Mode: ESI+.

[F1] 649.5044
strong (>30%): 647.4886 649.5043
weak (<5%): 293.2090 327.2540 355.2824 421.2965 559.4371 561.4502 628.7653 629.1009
Formula candidates: C39H69O7+ (75% of fragment height). Retention time: 11.2 min.

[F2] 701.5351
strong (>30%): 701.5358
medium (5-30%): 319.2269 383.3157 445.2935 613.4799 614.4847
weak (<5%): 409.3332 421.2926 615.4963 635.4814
Best ion formula, uncertain: C41H74NaO7+. Retention time: 11.8 min.

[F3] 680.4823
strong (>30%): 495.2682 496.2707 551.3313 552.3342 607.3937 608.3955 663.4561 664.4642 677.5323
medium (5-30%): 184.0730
Main product ions: 607.3937 C38H56O4P+, 495.2682 C30H40O4P+. Best ion formula, uncertain: C42H67NO4P+. Likely class: Organic phosphoric acids and derivatives. Retention time: 11.8 min.

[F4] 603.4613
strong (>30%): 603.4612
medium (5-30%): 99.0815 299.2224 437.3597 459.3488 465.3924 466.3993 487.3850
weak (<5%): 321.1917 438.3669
Main product ions: 459.3488 C27H48NaO4+, 99.0815 C6H11O+. Best ion formula, uncertain: C35H64NaO6+. Retention time: 11.8 min.

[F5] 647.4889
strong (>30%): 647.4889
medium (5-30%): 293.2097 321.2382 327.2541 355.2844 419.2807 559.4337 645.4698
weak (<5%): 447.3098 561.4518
Best ion formula, uncertain: C37H68NaO7+. A better scan would help confirm this. Retention time: 11.1 min.

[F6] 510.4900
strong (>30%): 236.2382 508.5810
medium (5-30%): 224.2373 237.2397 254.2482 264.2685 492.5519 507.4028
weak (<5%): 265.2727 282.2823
A weak lead: Cer 32:1;O2, C32H63NO3, [M+H]+. Retention time: 10.8 min.

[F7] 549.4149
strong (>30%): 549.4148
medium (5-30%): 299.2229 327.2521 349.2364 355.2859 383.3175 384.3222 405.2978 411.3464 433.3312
Best ion formula, uncertain: C31H58NaO6+. Retention time: 11.2 min.

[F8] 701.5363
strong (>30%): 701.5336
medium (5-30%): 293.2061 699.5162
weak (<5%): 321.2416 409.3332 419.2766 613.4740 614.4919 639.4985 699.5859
Best ion formula, uncertain: C41H74NaO7+. A better scan would help confirm this. Retention time: 11.6 min.

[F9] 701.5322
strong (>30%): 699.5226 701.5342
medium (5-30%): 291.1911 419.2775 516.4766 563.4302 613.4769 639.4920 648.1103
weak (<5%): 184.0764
Best ion formula, uncertain: C41H74NaO7+. A better scan would help confirm this. Retention time: 11.5 min.

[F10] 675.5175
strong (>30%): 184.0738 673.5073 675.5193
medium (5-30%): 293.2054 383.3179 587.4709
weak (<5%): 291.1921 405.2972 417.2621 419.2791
Formula candidates: C39H72NaO7+ (100% of fragment height). Retention time: 11.5 min.

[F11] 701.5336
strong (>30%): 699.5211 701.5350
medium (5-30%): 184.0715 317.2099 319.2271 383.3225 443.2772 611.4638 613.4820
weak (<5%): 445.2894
Best ion formula, uncertain: C41H74NaO7+. A better scan would help confirm this. Retention time: 11.5 min.

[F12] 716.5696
strong (>30%): 184.0741 264.2689 518.4976 572.4752
medium (5-30%): 236.2363 252.2710 265.2738 282.2775 536.5073 573.4830
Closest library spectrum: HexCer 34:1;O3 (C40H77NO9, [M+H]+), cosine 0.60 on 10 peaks; too weak to name it. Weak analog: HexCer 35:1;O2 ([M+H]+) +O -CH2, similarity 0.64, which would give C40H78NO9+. Formula candidates: C40H78NO9+ (94% of fragment height). Losses from the precursor: C6H12O6 to 536.5073. Retention time: 10.3 min.

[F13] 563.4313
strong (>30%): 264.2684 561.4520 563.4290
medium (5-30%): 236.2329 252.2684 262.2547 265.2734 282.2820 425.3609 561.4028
Ion formula C32H60NaO6+; adduct and structure open. A better scan would help confirm this. Much of the strong signal is not assigned to this ion. Retention time: 11.5 min.

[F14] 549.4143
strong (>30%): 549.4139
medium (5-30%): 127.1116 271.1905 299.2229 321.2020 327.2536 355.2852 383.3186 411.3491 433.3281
Main product ions: 383.3186 C23H43O4+, 321.2020 C17H30NaO4+. Best ion formula, uncertain: C31H58NaO6+. Retention time: 11.2 min.

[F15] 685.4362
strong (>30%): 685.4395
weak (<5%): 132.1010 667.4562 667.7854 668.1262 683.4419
Best ion formula, uncertain: C42H63NaO4P+. This ion alone may not settle the call. Retention time: 11.8 min.

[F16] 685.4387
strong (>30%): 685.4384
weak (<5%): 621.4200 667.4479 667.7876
Ion formula C42H63NaO4P+; adduct and structure open. This ion alone may not settle the call. Retention time: 11.8 min.

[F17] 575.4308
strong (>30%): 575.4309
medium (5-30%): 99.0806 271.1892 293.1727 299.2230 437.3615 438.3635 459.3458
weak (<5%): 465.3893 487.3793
Assigned ions: 459.3458 C27H48NaO4+, 299.2230 C17H31O4+. Best ion formula, uncertain: C33H60NaO6+. Retention time: 11.3 min.

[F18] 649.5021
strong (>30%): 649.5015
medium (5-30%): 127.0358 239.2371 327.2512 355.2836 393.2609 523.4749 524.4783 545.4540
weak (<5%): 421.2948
Best ion formula, uncertain: C37H70NaO7+. Retention time: 12.1 min.

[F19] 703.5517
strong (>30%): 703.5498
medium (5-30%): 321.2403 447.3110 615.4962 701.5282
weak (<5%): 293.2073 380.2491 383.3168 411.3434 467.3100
Fragment formulas: 447.3110 C25H44NaO5+, 293.2073 C16H30NaO3+. Best ion formula, uncertain: C41H76NaO7+. Retention time: 12.2 min.

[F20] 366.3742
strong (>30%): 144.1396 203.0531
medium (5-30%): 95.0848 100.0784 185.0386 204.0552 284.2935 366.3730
Ion formula C24H48NO+; adduct and structure open. A better scan would help confirm this. Retention time: 10.4 min.

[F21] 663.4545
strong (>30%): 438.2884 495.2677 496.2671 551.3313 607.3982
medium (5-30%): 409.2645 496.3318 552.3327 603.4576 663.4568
Fragments: 551.3313 C34H48O4P+, 495.2677 C30H40O4P+. [M+H]+ of C42H63O4P; best candidate, uncertain: Tris(2,4-di-tert-butylphenyl)phosphate, CC(C)(C)c1ccc(OP(=O)(Oc2ccc(C(C)(C)C)cc2C(C)(C)C)Oc2ccc(C(C)(C)C)cc2C(C)(C)C)c(C(C)(C)C)c1. Retention time: 11.8 min.
Ranked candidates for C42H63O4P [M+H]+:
  Tris(2,4-di-tert-butylphenyl)phosphate, CC(C)(C)c1ccc(OP(=O)(Oc2ccc(C(C)(C)C)cc2C(C)(C)C)Oc2ccc(C(C)(C)C)cc2C(C)(C)C)c(C(C)(C)C)c1: 0.55
  tris(2,6-ditert-butylphenyl) phosphate, CC(C)(C)c1cccc(C(C)(C)C)c1OP(=O)(Oc1c(C(C)(C)C)cccc1C(C)(C)C)Oc1c(C(C)(C)C)cccc1C(C)(C)C: 0.07
  tris(3,5-ditert-butylphenyl) phosphate, CC(C)(C)c1cc(OP(=O)(Oc2cc(C(C)(C)C)cc(C(C)(C)C)c2)Oc2cc(C(C)(C)C)cc(C(C)(C)C)c2)cc(C(C)(C)C)c1: 0.05
  none of these: 0.33

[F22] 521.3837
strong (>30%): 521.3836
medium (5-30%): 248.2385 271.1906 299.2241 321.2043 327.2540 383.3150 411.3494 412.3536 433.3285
Ion C29H54NaO6+, likely [M+Na]+ of C29H54O6; structure open. Likely class: Glycerolipids. A better scan would help confirm this. Retention time: 10.8 min.

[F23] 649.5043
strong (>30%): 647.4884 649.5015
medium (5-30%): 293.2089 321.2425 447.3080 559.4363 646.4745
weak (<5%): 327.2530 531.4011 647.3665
Formula candidates: C39H69O7+ (86% of fragment height). The first would be C39H68O7 as [M+H]+. If C39H69O7+: fragments: 559.4363 C35H59O5+, 447.3080 C27H43O5+, 321.2425 C20H33O3+. Retention time: 11.1 min.

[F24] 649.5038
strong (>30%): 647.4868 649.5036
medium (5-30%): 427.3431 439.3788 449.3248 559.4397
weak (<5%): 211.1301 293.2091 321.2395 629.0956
Formula candidates: C39H69O7+ (80% of fragment height). Retention time: 11.2 min.

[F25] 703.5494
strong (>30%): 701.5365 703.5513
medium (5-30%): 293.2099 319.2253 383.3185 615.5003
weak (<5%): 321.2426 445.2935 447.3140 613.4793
Formula candidates: C43H75O7+ (93% of fragment height). Retention time: 11.9 min.

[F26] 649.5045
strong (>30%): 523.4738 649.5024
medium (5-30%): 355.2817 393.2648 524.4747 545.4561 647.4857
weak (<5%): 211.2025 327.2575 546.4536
Best ion formula, uncertain: C37H70NaO7+. Retention time: 12.1 min.

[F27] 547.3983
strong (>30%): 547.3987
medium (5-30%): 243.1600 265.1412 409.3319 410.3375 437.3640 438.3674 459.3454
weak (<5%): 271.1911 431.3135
Peaks explained: 431.3135 C25H44NaO4+, 243.1600 C13H23O4+. Best ion formula, uncertain: C31H56NaO6+. Retention time: 10.9 min.

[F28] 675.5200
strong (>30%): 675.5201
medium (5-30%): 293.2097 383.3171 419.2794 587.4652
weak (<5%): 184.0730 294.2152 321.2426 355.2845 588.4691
Best ion formula, uncertain: C39H72NaO7+. Retention time: 11.6 min.

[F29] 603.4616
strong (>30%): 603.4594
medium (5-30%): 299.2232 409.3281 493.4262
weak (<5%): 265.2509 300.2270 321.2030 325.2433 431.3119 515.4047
Fragment formulas: 431.3119 C25H44NaO4+, 299.2232 C17H31O4+. Best ion formula, uncertain: C35H64NaO6+. Retention time: 11.8 min.

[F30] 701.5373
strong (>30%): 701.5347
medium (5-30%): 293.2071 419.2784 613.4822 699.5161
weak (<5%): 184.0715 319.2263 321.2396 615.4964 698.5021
Best ion formula, uncertain: C41H74NaO7+. Retention time: 11.7 min.

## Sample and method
Source given for the study: food metagenome
Acquired on: maXis
Preparation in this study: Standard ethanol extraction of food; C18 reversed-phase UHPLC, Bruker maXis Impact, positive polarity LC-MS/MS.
Material: Cucumber_cooked_fat_added_in_cooking
Extract: ethanol
Method: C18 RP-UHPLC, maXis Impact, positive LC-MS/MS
Project: GFOP - Food - Plate13 complex
Tags: Global FoodOmics, GFOP, food, complex foods, metabolome, microbiome
